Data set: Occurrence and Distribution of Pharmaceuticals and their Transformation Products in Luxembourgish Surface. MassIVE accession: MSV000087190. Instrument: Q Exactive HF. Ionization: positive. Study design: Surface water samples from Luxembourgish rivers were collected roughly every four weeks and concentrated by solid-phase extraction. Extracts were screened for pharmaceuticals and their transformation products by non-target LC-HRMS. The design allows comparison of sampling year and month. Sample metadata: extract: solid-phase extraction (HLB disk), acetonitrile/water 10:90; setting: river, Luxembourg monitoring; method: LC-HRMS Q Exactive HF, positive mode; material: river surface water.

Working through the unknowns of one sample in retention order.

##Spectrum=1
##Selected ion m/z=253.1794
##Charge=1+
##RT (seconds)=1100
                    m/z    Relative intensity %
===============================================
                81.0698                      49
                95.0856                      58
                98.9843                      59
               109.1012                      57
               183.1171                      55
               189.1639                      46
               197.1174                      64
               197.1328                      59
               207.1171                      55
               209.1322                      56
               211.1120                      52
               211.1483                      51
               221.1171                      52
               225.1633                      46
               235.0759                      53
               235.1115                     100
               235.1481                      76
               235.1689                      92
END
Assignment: Mass differences fit H2O to 235.1689, C4H8 to 197.1174, CH2O2 + H2O to 189.1639. Fragments: 235.1689 C15H23O2+, 197.1174 C11H17O3+, 95.0856 C7H11+. The ion is C15H25O3+.

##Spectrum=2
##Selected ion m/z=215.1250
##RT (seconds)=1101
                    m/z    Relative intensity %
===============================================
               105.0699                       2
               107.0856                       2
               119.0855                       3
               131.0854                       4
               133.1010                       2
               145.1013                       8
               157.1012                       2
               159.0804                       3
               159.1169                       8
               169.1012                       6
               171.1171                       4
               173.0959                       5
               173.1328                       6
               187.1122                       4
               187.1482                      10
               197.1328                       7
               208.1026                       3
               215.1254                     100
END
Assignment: Unknown.

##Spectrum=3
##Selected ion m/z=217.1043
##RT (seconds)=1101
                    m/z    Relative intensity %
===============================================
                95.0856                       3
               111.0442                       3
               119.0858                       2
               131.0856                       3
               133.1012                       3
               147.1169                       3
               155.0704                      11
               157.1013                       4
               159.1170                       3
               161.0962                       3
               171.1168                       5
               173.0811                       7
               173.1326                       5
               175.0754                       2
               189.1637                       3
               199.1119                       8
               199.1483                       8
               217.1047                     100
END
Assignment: Best ion formula, uncertain: C9H14N4NaO+. The call may need more than this one scan.

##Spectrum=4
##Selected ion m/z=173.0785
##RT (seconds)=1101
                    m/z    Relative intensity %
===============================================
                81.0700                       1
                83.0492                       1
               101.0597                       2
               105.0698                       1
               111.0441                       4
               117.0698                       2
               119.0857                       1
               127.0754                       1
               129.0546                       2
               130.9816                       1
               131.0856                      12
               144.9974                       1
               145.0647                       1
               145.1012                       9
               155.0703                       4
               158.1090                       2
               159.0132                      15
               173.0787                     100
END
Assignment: No confident match or formula.

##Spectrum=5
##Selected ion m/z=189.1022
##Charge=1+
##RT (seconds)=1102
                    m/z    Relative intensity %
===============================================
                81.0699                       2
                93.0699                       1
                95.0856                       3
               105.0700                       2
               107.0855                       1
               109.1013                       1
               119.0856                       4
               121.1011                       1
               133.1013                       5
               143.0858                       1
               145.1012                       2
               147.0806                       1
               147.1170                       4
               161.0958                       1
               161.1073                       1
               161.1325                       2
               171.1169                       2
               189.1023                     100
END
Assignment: Mass differences fit CO to 161.1073. Best ion formula, uncertain: C11H13N2O+.
Structure candidates for C11H12N2O [M+H]+, most likely first: 0.21 Antipyrine, Cc1cc(=O)n(-c2ccccc2)n1C; 0.79 not listed

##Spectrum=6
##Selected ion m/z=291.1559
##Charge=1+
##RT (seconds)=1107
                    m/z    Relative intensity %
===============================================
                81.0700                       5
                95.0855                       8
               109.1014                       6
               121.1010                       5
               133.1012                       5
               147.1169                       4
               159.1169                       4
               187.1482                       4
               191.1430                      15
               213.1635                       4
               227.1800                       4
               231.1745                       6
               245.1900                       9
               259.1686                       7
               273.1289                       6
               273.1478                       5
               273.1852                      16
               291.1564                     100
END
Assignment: Best ion formula, uncertain: C15H24NaO4+. Another ion of the same compound would help confirm this.

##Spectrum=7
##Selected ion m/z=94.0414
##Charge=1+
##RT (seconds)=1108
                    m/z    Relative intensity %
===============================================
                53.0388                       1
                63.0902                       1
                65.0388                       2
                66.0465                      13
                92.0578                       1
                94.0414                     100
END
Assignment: Mass differences fit CO to 66.0465. Small ions: 65.0388 C5H5+, 53.0388 C4H5+.

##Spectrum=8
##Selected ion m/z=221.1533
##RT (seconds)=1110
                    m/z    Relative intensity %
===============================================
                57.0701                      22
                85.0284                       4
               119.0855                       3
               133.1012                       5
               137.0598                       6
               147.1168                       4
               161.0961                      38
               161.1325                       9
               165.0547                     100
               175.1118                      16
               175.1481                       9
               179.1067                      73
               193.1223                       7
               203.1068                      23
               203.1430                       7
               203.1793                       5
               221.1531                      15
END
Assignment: Mass differences fit C3H6 to 179.1067, C2H6O to 175.1118. Ion C14H21O2+, likely [M+H]+ of C14H20O2; structure open.

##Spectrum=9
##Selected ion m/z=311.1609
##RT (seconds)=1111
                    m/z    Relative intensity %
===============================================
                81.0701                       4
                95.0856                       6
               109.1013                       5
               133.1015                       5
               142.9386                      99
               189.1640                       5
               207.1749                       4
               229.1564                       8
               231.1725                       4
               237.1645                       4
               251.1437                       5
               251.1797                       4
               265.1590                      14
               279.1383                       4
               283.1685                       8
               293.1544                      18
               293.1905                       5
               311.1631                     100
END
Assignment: The ion is C18H24NaO3+. Another ion of the same compound would help confirm this.

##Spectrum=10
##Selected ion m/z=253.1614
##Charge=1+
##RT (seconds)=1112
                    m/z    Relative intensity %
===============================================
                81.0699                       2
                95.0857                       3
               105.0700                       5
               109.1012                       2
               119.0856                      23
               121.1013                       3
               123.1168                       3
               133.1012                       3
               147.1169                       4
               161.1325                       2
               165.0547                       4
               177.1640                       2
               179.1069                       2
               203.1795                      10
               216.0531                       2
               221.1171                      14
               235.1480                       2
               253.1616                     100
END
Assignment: Best ion formula, uncertain: C15H25OS+. A better scan would help confirm this.

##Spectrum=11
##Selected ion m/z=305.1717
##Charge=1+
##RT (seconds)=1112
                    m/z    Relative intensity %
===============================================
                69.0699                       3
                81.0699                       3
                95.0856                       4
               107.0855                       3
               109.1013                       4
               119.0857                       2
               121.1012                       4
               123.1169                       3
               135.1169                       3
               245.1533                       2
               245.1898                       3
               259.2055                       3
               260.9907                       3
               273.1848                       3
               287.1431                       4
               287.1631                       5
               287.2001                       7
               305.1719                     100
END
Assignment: Best ion formula, uncertain: C16H26NaO4+.

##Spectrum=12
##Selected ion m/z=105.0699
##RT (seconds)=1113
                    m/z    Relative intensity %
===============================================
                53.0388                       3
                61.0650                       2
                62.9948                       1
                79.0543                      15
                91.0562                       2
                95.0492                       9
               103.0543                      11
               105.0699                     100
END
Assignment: The ion is C8H9+.

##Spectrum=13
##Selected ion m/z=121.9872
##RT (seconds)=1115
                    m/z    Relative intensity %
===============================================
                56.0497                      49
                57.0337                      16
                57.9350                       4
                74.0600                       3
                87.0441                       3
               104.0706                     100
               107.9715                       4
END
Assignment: Likely inorganic or metal-containing ion. A better scan would help confirm this.

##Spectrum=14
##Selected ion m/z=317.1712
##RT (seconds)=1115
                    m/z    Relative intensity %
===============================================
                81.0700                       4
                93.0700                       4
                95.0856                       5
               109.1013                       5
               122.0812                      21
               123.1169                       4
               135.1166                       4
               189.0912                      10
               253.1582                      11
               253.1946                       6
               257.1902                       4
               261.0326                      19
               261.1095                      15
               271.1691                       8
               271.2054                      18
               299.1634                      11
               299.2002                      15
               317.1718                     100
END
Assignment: Mass differences fit C4H8 to 261.1095. Best ion formula, uncertain: C17H26NaO4+. A better scan would help confirm this.

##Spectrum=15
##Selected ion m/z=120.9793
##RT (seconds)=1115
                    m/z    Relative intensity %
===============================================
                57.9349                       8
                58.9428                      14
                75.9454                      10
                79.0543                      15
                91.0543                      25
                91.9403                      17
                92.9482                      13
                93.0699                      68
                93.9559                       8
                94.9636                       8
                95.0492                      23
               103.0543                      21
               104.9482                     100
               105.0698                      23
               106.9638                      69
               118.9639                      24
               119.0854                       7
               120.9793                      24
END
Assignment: Probably not a sample metabolite as such: nickel adduct ion, NiC2H7O2+.

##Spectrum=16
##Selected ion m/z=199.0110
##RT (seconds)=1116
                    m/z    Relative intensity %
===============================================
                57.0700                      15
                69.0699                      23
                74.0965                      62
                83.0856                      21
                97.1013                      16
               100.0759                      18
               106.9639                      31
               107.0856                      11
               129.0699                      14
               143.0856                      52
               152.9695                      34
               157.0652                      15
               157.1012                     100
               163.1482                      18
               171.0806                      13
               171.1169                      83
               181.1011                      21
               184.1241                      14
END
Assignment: Probably not a sample metabolite as such: nickel adduct ion, NiC4H13O5+. A better scan would help confirm this.

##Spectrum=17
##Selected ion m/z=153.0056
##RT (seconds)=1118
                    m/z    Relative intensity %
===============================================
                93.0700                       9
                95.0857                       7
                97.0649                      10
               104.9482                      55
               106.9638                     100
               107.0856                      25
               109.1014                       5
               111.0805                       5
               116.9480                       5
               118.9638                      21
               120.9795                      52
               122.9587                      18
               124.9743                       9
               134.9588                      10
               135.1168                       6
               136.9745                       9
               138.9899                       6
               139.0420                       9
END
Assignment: Likely inorganic or metal-containing ion. A better scan would help confirm this.

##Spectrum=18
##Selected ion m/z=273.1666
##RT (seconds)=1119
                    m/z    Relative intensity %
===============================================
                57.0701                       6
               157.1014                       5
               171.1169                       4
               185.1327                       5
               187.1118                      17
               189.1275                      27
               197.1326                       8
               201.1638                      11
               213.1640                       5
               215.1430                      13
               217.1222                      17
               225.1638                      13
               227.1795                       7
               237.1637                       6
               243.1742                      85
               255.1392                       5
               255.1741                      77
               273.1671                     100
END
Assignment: Mass differences fit CH4S to 225.1638. Small ions: 157.1014 C12H13+, 57.0701 C4H9+.

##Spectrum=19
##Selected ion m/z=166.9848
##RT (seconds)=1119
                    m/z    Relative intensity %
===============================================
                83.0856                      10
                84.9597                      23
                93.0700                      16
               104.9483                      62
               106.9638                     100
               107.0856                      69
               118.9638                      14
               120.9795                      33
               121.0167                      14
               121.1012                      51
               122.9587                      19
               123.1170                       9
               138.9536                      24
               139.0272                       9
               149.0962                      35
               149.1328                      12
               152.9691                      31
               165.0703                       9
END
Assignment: Probably not a sample metabolite as such: nickel adduct ion, NiC3H9O4+.

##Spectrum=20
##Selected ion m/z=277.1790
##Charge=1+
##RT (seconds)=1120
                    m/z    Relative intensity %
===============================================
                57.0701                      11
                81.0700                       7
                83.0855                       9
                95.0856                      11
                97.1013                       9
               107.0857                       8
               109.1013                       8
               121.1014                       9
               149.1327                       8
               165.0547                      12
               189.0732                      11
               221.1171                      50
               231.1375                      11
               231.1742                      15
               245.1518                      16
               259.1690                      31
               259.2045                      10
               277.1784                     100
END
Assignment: Mass differences fit H2O to 259.1690, CH4O to 245.1518, CH2O2 to 231.1742, C4H8 to 221.1171. Assigned ions: 259.1690 C17H23O2+, 231.1742 C16H23O+, 231.1375 C15H19O2+, 221.1171 C13H17O3+, 165.0547 C9H9O3+, 57.0701 C4H9+. Ion C17H25O3+, likely [M+H]+ of C17H24O3; structure open.
Structure candidates for C17H24O3 [M+H]+, most likely first: 0.44 3,5-Di-tert-butyl-4-hydroxycinnamic acid, (E)-, CC(C)(C)c1cc(C=CC(=O)O)cc(C(C)(C)C)c1O; 0.56 not listed

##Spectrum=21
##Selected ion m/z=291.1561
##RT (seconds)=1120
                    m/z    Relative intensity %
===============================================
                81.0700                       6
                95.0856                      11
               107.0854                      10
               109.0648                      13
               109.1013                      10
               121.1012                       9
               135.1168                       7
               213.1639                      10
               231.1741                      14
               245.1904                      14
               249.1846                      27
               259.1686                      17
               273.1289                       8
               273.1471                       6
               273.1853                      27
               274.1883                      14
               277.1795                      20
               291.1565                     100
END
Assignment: Mass differences fit H2O to 273.1471. Best ion formula, uncertain: C15H24NaO4+. A better scan would help confirm this.

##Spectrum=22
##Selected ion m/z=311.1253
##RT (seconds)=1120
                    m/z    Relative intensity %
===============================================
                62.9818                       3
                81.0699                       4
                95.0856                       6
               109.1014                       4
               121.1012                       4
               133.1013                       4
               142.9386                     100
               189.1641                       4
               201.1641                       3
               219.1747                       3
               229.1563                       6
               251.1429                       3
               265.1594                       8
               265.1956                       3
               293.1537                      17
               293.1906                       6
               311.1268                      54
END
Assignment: Best ion formula, uncertain: C19H19O4+. The call may need more than this one scan.

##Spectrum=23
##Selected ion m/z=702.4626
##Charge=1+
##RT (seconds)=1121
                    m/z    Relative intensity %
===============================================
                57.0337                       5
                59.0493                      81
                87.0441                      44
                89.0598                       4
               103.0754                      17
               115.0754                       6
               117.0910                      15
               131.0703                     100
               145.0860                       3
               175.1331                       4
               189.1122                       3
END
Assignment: Fragment formulas: 131.0703 C6H11O3+, 87.0441 C4H7O2+, 59.0493 C3H7O+. Ion C33H68NO14+, likely [M+NH4]+ of C33H64O14; structure open. Class: Carboxylic acids and derivatives.

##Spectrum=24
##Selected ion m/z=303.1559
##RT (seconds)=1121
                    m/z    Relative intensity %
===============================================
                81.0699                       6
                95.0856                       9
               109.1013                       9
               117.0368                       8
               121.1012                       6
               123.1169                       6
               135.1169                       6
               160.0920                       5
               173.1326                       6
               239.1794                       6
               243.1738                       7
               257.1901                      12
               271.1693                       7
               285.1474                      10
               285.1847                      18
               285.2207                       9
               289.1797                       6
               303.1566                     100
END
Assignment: Best ion formula, uncertain: C16H24NaO4+. Another ion of the same compound would help confirm this.

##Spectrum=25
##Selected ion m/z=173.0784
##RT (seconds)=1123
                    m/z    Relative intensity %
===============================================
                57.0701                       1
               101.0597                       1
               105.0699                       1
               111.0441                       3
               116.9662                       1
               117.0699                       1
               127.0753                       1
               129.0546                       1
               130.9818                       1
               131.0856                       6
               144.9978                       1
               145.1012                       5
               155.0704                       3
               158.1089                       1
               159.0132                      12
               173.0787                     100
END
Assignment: Best ion formula, uncertain: C6H14NaO4+. Another ion of the same compound would help confirm this.
